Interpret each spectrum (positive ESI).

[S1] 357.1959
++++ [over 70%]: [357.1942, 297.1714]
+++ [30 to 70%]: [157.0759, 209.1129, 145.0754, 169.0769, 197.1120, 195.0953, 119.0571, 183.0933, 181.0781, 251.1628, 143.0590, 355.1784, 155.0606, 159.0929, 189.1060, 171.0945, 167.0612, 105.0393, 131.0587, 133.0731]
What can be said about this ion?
Fragments with one fitting formula: 157.0759 C10H9N2+, 145.0754 C9H9N2+. Formula: undetermined. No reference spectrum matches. Elutes at 3.7 min.

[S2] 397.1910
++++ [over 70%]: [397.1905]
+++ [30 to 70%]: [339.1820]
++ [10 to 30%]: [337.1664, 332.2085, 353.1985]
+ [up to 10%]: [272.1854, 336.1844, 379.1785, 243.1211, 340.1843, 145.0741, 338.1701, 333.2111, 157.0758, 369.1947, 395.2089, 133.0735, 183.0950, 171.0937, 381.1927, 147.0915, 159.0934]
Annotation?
Losses from the precursor: H2O to 379.1785. Fragments with one fitting formula: 157.0758 C10H9N2+. Formula: undetermined. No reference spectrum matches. Elutes at 3.7 min.

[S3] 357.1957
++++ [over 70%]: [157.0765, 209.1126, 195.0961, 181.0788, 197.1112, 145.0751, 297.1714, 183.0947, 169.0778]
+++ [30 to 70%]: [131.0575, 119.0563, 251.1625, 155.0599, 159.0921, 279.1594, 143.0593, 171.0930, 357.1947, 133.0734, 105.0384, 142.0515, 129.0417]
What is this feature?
Fragments with one fitting formula: 157.0765 C10H9N2+. Formula: undetermined. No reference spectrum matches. Elutes at 3.7 min.

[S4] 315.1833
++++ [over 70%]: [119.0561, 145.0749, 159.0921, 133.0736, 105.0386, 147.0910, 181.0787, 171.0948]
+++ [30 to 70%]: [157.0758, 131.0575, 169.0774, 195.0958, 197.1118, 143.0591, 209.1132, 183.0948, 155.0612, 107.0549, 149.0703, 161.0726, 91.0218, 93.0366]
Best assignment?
Fragments with one fitting formula: 157.0758 C10H9N2+. Formula: undetermined. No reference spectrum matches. Elutes at 3.7 min.

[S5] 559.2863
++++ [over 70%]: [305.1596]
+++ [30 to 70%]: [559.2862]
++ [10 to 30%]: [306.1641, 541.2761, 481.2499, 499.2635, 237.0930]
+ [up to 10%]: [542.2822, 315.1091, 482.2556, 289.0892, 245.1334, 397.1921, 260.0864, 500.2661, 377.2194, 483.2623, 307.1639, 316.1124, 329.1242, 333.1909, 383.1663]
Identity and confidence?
Losses from the precursor: H2O to 541.2761, C2H4O2 to 499.2635. Formula: undetermined. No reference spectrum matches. Elutes at 3.8 min.

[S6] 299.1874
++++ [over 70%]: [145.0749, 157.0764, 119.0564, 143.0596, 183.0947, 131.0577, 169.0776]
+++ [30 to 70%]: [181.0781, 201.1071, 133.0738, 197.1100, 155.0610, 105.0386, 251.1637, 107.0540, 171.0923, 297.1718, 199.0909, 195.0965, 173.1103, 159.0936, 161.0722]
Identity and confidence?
Fragments with one fitting formula: 171.0923 C11H11N2+, 157.0764 C10H9N2+. Formula: undetermined. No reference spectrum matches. Elutes at 3.8 min.

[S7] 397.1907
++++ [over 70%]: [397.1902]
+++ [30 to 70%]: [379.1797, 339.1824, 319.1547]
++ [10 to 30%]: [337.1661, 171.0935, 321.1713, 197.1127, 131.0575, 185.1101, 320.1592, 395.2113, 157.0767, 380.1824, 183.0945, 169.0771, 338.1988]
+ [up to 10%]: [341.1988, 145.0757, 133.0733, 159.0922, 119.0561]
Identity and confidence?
Losses from the precursor: H2O to 379.1797. Fragments with one fitting formula: 145.0757 C9H9N2+. Formula: undetermined. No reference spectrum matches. Elutes at 3.8 min.

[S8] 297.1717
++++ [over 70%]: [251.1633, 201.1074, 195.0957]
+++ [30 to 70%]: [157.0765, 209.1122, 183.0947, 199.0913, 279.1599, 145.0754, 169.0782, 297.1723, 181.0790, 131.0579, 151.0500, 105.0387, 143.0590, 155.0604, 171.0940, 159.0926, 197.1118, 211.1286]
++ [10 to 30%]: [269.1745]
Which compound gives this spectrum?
Losses from the precursor: H2O to 279.1599. Fragments with one fitting formula: 157.0765 C10H9N2+, 145.0754 C9H9N2+. Formula: undetermined. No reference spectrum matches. Elutes at 3.8 min.

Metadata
Source: Sarcophyton glaucum
Mass spectrometer: maXis
Preparation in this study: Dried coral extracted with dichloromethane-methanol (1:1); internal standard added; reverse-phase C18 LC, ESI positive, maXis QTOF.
Material: soft coral tissue, dried
Method: C18 reverse phase, ESI positive, maXis
Latitude and longitude as deposited: 7.27 N, 134.53 E
Extract: dichloromethane-methanol (1:1)
Genotype: clade F
Project: Sarcophyton coral samples from Palau
